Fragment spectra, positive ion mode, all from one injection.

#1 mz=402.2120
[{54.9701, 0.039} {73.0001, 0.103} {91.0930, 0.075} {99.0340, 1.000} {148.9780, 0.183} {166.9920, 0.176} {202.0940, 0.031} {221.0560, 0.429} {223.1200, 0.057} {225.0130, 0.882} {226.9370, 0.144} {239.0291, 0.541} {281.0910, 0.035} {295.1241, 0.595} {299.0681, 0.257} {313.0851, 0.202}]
Likely siloxane background ion. A better scan would help confirm this. Retention time: 40.8 min.

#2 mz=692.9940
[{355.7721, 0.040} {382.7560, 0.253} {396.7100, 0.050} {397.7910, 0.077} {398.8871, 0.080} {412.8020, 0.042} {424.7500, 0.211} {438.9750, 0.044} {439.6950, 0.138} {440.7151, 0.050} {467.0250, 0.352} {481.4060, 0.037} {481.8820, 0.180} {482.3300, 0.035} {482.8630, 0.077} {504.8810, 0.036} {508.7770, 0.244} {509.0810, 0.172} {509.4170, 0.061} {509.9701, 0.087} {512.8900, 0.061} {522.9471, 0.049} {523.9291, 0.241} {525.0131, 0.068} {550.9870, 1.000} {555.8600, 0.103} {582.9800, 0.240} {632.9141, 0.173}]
Likely inorganic or metal-containing ion. Retention time: 40.8 min.

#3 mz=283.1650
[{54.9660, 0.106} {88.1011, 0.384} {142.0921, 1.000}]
Tentative composition C14H23N2O4+. A better scan would help confirm this. Much of the strong signal is not assigned to this ion. Retention time: 40.8 min.

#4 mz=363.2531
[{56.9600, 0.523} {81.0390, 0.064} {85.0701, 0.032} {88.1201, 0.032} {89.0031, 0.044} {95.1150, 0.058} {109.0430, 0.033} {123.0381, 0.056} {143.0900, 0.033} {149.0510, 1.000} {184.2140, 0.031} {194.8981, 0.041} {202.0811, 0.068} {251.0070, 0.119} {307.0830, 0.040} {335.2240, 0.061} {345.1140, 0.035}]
Tentative composition C22H35O4+. Much of the strong signal is not assigned to this ion. Retention time: 40.8 min.

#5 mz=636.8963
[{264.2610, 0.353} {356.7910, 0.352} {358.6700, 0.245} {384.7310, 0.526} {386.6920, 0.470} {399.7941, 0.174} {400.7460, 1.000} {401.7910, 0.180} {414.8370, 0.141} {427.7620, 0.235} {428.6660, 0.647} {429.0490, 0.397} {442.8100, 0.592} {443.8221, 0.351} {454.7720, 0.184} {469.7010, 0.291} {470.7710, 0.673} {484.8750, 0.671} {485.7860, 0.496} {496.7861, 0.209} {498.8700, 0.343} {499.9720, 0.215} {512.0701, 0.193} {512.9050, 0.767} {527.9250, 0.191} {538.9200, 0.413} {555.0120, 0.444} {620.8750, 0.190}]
Likely inorganic or metal-containing ion. Retention time: 40.8 min.

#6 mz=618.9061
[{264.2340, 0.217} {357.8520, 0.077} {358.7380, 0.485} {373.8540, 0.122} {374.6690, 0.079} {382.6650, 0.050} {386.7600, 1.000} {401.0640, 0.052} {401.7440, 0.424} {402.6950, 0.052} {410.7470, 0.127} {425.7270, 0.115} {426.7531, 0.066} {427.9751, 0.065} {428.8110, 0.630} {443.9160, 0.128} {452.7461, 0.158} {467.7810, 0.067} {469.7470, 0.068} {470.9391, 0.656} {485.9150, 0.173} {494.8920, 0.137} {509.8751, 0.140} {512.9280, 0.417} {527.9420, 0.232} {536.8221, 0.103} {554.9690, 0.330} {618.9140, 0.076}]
Likely inorganic or metal-containing ion. Retention time: 40.8 min.

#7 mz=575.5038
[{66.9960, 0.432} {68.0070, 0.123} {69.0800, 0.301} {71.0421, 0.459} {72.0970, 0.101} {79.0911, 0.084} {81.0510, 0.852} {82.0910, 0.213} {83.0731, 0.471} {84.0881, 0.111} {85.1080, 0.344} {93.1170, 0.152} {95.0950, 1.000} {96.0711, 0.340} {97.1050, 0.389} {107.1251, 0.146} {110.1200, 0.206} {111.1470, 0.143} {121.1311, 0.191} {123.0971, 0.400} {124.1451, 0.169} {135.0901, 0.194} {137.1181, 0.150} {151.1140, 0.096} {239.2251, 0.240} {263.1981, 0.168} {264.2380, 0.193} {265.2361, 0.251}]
Ion formula C37H67O4+; adduct and structure open. A better scan would help confirm this. Much of the strong signal is not assigned to this ion. Retention time: 40.8 min.

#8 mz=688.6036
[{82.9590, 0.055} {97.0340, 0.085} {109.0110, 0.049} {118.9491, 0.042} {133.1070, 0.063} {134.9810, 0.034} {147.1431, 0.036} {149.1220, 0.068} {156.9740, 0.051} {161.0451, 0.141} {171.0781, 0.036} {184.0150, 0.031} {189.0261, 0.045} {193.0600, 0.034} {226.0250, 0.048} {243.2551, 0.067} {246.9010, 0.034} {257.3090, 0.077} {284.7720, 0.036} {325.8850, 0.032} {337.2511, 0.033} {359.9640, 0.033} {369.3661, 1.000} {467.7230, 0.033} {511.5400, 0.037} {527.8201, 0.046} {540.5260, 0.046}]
Tentative composition C47H78NO2+. A better scan would help confirm this. Much of the strong signal is not assigned to this ion. Retention time: 40.8 min.

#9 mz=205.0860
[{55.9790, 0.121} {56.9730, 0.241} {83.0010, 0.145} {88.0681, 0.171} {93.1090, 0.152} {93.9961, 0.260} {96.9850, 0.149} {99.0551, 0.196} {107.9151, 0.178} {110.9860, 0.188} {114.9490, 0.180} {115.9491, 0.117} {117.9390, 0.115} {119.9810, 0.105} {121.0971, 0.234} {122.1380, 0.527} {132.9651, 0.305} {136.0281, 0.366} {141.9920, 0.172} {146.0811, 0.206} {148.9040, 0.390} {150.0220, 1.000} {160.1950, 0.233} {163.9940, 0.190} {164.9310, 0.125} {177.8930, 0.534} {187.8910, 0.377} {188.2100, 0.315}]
Tentative composition C12H13O3+. Much of the strong signal is not assigned to this ion. Retention time: 40.8 min.

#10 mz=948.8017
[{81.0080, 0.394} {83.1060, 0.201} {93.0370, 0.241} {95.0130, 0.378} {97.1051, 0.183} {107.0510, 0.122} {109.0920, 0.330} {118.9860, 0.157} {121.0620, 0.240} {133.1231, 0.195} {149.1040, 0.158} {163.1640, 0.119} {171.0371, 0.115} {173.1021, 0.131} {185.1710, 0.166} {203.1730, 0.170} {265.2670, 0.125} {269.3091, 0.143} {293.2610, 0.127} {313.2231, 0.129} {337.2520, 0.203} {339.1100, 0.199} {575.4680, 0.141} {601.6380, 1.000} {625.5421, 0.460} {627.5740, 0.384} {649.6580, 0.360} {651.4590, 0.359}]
Tentative composition C61H106NO6+. Retention time: 40.8 min.

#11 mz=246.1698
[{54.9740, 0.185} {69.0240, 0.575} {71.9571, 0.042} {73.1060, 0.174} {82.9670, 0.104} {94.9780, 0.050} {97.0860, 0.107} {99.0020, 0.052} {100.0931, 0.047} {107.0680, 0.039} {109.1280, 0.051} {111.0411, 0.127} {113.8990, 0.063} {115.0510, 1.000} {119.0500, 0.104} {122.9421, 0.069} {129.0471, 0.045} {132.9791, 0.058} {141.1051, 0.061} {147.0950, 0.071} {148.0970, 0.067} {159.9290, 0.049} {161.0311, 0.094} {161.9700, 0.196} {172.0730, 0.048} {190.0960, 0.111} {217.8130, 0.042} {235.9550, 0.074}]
Tentative composition C12H24NO4+. Much of the strong signal is not assigned to this ion. Retention time: 40.8 min.

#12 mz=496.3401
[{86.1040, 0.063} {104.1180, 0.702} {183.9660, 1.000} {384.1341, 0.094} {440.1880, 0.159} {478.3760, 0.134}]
Ion formula C24H51NO7P+; adduct and structure open. A better scan would help confirm this. Much of the strong signal is not assigned to this ion. Retention time: 40.8 min.

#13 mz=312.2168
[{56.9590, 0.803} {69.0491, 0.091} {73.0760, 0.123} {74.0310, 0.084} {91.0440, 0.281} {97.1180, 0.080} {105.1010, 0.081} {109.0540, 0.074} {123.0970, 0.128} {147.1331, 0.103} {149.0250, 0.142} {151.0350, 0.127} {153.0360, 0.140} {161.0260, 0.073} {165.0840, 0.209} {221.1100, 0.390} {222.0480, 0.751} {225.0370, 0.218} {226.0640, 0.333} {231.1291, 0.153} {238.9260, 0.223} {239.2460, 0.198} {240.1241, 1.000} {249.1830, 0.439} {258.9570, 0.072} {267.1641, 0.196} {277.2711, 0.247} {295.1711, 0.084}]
Tentative composition C17H30NO4+. Much of the strong signal is not assigned to this ion. Retention time: 40.8 min.

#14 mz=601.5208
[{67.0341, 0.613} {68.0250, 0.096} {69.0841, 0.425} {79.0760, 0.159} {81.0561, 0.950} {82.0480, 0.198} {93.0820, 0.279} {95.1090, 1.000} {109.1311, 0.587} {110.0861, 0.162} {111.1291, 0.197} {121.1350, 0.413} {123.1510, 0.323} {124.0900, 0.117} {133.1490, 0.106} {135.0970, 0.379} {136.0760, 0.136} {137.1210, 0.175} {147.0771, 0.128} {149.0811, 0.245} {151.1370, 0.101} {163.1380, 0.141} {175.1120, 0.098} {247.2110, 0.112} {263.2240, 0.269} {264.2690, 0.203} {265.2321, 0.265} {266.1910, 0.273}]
Tentative composition C39H69O4+. A better scan would help confirm this. Much of the strong signal is not assigned to this ion. Retention time: 40.8 min.

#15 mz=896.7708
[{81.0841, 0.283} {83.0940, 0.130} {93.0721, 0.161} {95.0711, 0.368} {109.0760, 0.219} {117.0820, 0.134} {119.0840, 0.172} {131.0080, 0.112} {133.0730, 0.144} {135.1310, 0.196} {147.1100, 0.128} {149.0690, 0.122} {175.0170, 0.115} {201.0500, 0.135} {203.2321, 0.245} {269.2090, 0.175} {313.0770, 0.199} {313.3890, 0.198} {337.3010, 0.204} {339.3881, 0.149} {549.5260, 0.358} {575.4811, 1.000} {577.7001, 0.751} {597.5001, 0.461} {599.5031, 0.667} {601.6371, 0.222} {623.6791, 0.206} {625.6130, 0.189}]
Ion formula C57H102NO6+; adduct and structure open. Much of the strong signal is not assigned to this ion. Retention time: 40.8 min.

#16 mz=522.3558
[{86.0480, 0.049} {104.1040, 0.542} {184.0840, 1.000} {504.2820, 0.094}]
Tentative composition C26H53NO7P+. Much of the strong signal is not assigned to this ion. Retention time: 40.8 min.

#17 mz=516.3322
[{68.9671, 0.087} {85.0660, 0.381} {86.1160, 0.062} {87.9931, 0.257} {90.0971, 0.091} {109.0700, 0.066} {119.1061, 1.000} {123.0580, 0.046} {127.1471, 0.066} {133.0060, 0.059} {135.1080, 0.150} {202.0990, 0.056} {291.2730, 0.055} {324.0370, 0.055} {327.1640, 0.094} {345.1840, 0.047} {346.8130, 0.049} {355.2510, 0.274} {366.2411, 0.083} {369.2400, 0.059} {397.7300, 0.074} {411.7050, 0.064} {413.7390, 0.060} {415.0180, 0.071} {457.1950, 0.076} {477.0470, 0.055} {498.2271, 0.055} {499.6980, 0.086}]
Tentative composition C30H46NO6+. Retention time: 40.8 min.

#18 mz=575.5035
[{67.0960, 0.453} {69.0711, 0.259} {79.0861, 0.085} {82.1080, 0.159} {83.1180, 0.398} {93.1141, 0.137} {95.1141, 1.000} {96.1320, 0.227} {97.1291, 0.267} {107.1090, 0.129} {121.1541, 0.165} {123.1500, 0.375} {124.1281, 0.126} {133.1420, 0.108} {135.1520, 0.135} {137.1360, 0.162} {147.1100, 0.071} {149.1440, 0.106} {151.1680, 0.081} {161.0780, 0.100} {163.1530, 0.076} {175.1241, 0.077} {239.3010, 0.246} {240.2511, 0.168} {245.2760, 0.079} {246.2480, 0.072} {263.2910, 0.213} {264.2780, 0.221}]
Ion formula C37H67O4+; adduct and structure open. A better scan would help confirm this. Much of the strong signal is not assigned to this ion. Retention time: 40.8 min.

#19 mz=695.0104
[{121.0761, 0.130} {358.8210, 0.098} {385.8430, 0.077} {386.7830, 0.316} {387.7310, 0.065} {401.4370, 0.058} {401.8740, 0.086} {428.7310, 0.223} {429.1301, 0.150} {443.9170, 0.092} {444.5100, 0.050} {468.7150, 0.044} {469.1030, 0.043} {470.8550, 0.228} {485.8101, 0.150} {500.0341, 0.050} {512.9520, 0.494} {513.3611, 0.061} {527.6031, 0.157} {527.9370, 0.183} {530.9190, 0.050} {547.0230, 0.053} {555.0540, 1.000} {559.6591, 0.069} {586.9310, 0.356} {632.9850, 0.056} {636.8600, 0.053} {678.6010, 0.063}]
Likely inorganic or metal-containing ion. Retention time: 40.8 min.

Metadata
Organism: Homo sapiens
Instrument: Orbitrap Eclipse
Preparation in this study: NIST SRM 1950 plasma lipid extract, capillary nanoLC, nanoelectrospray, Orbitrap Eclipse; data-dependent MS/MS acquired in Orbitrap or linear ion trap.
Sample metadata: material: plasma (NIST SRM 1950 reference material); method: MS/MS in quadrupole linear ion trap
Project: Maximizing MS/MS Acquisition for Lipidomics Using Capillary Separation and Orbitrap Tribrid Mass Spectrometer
